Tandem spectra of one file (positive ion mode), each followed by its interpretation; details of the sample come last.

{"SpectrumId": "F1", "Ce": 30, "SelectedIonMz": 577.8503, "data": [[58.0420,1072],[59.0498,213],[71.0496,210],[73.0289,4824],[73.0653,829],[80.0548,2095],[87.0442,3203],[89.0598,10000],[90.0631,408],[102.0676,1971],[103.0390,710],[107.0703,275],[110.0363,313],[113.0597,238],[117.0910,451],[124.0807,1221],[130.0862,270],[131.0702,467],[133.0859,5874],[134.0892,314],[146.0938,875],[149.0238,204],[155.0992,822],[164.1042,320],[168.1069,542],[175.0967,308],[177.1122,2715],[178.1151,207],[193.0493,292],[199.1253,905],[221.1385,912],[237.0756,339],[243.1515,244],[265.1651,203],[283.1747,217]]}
Fragments with one fitting formula: 103.0390 C4H7O3+, 89.0598 C4H9O2+, 87.0442 C4H7O2+, 73.0653 C4H9O+, 73.0289 C3H5O2+. The spectrum may be mixed. Elutes at 10.7 min.

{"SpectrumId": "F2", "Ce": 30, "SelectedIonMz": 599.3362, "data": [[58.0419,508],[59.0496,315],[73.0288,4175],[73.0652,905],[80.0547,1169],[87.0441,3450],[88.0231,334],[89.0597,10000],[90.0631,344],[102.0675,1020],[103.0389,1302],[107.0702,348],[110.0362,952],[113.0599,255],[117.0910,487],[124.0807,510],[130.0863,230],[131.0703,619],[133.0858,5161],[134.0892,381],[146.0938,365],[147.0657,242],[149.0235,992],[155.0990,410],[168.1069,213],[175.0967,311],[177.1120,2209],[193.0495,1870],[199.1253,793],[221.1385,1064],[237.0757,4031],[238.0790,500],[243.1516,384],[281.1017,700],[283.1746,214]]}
Fragments with one fitting formula: 131.0703 C6H11O3+, 103.0389 C4H7O3+, 89.0597 C4H9O2+, 87.0441 C4H7O2+, 73.0652 C4H9O+, 73.0288 C3H5O2+. The spectrum may be mixed. Elutes at 10.7 min.

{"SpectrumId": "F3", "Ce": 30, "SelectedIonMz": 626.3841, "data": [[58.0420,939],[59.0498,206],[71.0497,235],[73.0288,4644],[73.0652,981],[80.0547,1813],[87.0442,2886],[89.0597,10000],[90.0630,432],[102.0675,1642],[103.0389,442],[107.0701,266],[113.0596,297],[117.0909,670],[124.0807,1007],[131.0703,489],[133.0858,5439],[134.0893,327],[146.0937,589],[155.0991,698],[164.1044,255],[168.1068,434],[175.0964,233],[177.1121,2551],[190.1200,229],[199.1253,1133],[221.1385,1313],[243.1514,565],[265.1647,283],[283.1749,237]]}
Fragments with one fitting formula: 117.0909 C6H13O2+, 89.0597 C4H9O2+, 87.0442 C4H7O2+, 73.0652 C4H9O+, 73.0288 C3H5O2+. The spectrum may be mixed. Elutes at 10.8 min.

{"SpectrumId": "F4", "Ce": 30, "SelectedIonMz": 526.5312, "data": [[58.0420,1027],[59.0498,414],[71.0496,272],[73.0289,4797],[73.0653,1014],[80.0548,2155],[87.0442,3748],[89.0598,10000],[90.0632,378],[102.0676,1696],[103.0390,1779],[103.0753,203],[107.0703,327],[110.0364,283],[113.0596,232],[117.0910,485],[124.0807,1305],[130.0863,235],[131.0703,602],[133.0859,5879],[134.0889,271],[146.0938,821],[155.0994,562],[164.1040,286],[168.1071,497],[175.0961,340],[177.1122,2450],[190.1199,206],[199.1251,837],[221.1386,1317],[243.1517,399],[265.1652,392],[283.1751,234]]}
Fragments with one fitting formula: 131.0703 C6H11O3+, 103.0390 C4H7O3+, 89.0598 C4H9O2+, 87.0442 C4H7O2+, 73.0653 C4H9O+, 73.0289 C3H5O2+. The spectrum may be mixed. Elutes at 10.9 min.

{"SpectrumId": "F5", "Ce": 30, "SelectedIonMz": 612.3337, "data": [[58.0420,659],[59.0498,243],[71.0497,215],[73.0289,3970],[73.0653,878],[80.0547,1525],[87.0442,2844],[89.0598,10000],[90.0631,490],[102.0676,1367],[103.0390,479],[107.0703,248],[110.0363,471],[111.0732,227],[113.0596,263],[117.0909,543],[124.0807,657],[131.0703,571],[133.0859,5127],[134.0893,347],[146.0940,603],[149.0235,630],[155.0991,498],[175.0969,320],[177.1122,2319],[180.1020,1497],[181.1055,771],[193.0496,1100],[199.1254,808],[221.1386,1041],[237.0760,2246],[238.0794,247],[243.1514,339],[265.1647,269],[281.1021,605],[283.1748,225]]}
Fragments with one fitting formula: 131.0703 C6H11O3+, 117.0909 C6H13O2+, 89.0598 C4H9O2+, 87.0442 C4H7O2+, 73.0653 C4H9O+, 73.0289 C3H5O2+. The spectrum may be mixed. Elutes at 10.8 min.

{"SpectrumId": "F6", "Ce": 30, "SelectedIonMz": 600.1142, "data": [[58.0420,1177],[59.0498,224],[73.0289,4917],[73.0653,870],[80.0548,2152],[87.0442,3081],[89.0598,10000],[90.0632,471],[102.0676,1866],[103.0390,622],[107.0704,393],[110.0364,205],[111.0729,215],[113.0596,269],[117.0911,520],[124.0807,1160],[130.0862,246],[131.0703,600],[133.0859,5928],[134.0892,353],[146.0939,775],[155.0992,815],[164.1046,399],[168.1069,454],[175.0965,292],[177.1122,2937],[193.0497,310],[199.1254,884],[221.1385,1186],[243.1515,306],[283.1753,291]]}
Fragments with one fitting formula: 131.0703 C6H11O3+, 117.0911 C6H13O2+, 103.0390 C4H7O3+, 89.0598 C4H9O2+, 87.0442 C4H7O2+, 73.0653 C4H9O+, 73.0289 C3H5O2+. The spectrum may be mixed. Elutes at 10.8 min.

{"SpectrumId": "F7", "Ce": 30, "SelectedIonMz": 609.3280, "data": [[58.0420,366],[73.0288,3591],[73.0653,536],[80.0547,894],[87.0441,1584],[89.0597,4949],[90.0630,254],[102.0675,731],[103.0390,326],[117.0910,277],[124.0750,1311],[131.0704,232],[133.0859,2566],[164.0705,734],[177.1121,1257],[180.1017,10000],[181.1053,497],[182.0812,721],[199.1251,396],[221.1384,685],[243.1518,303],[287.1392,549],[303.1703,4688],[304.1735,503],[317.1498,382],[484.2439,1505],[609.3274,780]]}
Ion C33H45N4O7+, likely [M+H]+ of C33H44N4O7; structure open. The spectrum may be mixed. Elutes at 10.7 min.
Assigned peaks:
- 609.3274: C33H45N4O7+ precursor
- 484.2439: C26H34N3O6+
- 303.1703: C17H23N2O3+
- 287.1392: C16H19N2O3+
- 182.0812: C9H12NO3+
- 180.1017: C10H14NO2+
- 164.0705: C9H10NO2+
- 124.0750: C7H10NO+
- 87.0441: C4H7O2+
- 73.0653: C4H9O+
- 73.0288: C3H5O2+

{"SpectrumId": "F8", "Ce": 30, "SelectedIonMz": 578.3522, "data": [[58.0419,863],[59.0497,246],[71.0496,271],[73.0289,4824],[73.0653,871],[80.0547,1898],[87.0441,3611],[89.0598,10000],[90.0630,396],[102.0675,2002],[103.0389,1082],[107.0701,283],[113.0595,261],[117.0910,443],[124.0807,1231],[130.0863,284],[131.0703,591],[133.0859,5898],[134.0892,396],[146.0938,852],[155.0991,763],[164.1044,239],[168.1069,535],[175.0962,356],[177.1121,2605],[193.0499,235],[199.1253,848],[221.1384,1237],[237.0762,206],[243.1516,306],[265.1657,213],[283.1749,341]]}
Fragments with one fitting formula: 131.0703 C6H11O3+, 103.0389 C4H7O3+, 89.0598 C4H9O2+, 87.0441 C4H7O2+, 73.0653 C4H9O+, 73.0289 C3H5O2+. The spectrum may be mixed. Elutes at 10.7 min.

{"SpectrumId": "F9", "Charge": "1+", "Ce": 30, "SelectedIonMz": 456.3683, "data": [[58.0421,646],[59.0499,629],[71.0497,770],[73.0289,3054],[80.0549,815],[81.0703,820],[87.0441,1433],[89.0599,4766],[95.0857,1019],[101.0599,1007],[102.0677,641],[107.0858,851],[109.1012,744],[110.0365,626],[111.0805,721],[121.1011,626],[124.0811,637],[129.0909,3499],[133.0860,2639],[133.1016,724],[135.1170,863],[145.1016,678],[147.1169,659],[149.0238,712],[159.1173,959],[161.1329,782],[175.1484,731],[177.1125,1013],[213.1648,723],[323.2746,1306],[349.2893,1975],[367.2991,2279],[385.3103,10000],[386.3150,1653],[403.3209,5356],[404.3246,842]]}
Ion C26H50NO5+, likely [M+NH4]+ of C26H46O5; structure open. Elutes at 10.8 min.
Possible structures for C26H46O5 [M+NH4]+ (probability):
- 22% CC(O)C(O)CCC(C)C1CCC2C3C(O)CC4CC(O)CCC4(C)C3CC(O)C12C
- 8% CC(CCC(O)CCO)C1CCC2C3C(O)CC4CC(O)CCC4(C)C3CC(O)C12C
- 70% other
Assigned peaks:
- 403.3209: C26H43O3+ (2 H2O + NH3 lost)
- 385.3103: C26H41O2+ (H9NO3 lost)
- 367.2991: C26H39O+ (H11NO4 lost)
- 323.2746: C24H35+
- 213.1648: C16H21+
- 175.1484: C13H19+
- 161.1329: C12H17+
- 159.1173: C12H15+
- 149.0238: C8H5O3+
- 147.1169: C11H15+
- 145.1016: C11H13+
- 135.1170: C10H15+
- 129.0909: C7H13O2+
- 121.1011: C9H13+
- 111.0805: C7H11O+
- 109.1012: C8H13+
- 107.0858: C8H11+
- 101.0599: C5H9O2+
- 95.0857: C7H11+
- 87.0441: C4H7O2+
- 81.0703: C6H9+
- 73.0289: C3H5O2+
- 71.0497: C4H7O+
- 59.0499: C3H7O+

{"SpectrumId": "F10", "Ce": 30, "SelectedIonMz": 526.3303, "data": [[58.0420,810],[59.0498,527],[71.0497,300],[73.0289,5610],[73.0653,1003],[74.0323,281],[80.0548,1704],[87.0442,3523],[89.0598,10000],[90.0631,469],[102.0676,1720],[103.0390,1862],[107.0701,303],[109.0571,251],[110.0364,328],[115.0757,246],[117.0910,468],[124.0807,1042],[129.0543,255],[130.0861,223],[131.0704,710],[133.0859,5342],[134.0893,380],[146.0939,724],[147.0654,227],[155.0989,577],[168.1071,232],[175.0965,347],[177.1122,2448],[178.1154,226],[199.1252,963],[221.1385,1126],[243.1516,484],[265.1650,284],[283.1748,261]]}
Fragments with one fitting formula: 131.0704 C6H11O3+, 103.0390 C4H7O3+, 89.0598 C4H9O2+, 87.0442 C4H7O2+, 73.0653 C4H9O+, 73.0289 C3H5O2+, 59.0498 C3H7O+. The spectrum may be mixed. Elutes at 11.0 min.

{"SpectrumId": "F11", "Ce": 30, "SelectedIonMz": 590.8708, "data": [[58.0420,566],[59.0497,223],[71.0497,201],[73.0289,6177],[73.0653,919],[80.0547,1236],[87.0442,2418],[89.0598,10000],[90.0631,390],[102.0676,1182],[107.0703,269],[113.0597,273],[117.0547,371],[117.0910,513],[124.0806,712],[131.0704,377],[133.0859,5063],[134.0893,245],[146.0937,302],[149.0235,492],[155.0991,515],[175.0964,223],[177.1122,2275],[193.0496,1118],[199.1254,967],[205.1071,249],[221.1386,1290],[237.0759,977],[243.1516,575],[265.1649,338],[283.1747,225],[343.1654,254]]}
Fragments with one fitting formula: 117.0910 C6H13O2+, 89.0598 C4H9O2+, 87.0442 C4H7O2+, 73.0653 C4H9O+, 73.0289 C3H5O2+. The spectrum may be mixed. Elutes at 10.7 min.

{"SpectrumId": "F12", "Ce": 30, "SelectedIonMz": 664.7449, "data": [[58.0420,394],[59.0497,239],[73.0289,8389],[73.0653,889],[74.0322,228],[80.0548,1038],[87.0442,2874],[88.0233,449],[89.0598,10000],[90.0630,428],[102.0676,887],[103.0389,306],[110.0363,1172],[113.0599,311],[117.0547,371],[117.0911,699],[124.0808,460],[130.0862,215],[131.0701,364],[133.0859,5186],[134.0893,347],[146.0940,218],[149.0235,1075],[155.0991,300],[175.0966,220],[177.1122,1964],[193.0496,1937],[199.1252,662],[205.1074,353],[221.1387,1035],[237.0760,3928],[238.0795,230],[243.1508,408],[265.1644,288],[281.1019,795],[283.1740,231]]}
Fragments with one fitting formula: 117.0911 C6H13O2+, 89.0598 C4H9O2+, 87.0442 C4H7O2+, 73.0653 C4H9O+, 73.0289 C3H5O2+. The spectrum may be mixed. Elutes at 10.9 min.

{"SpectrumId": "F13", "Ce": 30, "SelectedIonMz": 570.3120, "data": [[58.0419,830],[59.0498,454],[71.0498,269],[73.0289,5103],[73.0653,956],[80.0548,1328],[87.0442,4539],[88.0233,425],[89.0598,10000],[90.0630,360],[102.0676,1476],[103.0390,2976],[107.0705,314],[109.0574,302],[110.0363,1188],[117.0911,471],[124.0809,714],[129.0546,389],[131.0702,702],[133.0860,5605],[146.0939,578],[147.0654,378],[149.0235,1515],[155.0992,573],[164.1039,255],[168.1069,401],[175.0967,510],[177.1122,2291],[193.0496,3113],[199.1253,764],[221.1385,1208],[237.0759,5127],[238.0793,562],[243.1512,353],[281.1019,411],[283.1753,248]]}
Ion formula C29H48NO8S+; adduct and structure open. Likely class: Steroids and steroid derivatives. This scan alone may not settle the call. The spectrum may be mixed. Elutes at 10.7 min.
Assigned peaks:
- 281.1019: C14H17O6+
- 237.0759: C12H13O5+
- 193.0496: C10H9O4+
- 175.0967: C8H15O4+
- 149.0235: C8H5O3+
- 131.0702: C6H11O3+
- 117.0911: C6H13O2+
- 110.0363: C6H6O2+•
- 103.0390: C4H7O3+
- 87.0442: C4H7O2+
- 73.0653: C4H9O+
- 73.0289: C3H5O2+
- 59.0498: C3H7O+

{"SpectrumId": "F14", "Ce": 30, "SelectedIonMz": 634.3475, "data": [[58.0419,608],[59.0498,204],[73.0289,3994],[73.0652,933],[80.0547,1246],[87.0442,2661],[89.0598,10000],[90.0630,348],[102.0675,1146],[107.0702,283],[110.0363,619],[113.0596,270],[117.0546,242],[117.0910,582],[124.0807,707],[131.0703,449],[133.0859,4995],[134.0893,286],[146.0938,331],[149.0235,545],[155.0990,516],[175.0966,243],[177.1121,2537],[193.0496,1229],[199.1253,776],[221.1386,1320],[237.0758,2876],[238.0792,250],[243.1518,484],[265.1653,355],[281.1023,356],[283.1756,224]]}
Fragments with one fitting formula: 117.0910 C6H13O2+, 89.0598 C4H9O2+, 87.0442 C4H7O2+, 73.0652 C4H9O+, 73.0289 C3H5O2+. Ranked ion formulas (unconfirmed): C34H53NO8P+, score 0.39. The spectrum may be mixed. Elutes at 10.8 min.

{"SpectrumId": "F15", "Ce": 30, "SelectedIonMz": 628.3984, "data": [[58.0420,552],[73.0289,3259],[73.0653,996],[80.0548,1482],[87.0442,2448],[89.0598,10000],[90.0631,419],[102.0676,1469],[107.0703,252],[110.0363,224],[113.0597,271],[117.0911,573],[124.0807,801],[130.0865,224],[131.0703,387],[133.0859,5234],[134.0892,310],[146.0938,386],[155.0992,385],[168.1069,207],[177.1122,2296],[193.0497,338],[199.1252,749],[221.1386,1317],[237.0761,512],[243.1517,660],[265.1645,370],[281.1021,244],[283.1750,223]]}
Fragments with one fitting formula: 117.0911 C6H13O2+, 89.0598 C4H9O2+, 87.0442 C4H7O2+, 73.0653 C4H9O+, 73.0289 C3H5O2+. Ranked ion formulas (unconfirmed): C33H59NO8P+, score 0.16. The spectrum may be mixed. Elutes at 10.8 min.

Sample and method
Acquired on: Thermo Scientific Q Exactive Plus
